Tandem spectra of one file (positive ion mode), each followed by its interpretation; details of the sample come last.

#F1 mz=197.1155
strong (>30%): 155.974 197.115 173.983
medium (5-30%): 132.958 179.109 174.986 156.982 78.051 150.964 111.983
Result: Composition C11H17O3+; not identified further. Some main peaks are unassigned, so the spectrum may be mixed. Retention time: 4.4 min.

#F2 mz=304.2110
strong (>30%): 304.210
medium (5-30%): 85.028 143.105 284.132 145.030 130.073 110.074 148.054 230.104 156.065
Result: Composition C15H30NO5+; not identified further. A better scan would help confirm this. Retention time: 4.4 min.

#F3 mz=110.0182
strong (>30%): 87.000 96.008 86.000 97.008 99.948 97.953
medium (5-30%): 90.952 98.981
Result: Likely magnesium adduct ion: MgC2H7O2Na+. A better scan would help confirm this. Estimated probability 0.79. Retention time: 4.6 min.

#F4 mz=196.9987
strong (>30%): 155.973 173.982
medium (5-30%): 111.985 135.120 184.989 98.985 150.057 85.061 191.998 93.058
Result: Reads as inorganic or metal-containing ion. A better scan would help confirm this. Estimated probability 0.76. Retention time: 4.5 min.

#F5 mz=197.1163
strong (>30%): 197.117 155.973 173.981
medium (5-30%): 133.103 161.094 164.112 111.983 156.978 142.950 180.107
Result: C11H17O3+; most likely C11H16O3 as [M+H]+. No structure assigned. Some main peaks are unassigned, so the spectrum may be mixed. Retention time: 4.5 min.

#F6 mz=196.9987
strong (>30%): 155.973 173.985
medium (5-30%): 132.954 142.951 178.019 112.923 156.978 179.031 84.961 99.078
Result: Reads as inorganic or metal-containing ion. Estimated probability 0.80. Retention time: 4.6 min.

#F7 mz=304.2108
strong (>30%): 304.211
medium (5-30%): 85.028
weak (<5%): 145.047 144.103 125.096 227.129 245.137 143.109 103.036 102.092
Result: Composition C15H30NO5+; not identified further. A better scan would help confirm this. Estimated probability 0.92. Retention time: 4.4 min.
Fragment ions: m/z 85.028 C4H5O2+ | m/z 102.092 C5H12NO+ | m/z 125.096 C8H13O+ loss of C7H17NO4 | m/z 145.047 C6H9O4+ loss of C9H21NO | m/z 245.137 C12H21O5+ loss of C3H9N | m/z 304.211 C15H30NO5+ (precursor)

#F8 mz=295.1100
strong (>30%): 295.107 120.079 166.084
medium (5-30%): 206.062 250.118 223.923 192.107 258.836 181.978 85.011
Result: Candidate ion formulas, none certain: C14H19N2O3S+ 0.51. The first would be C14H18N2O3S as [M+H]+. Under C14H19N2O3S+: peaks explained: 206.062 C11H12NOS+, 166.084 C9H12NO2+, 120.079 C8H10N+. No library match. Retention time: 4.5 min.

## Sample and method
Species: Mus musculus
Acquired on: Bruker impact HD (Q-TOF)
Time: embryonic day 15.5
Study: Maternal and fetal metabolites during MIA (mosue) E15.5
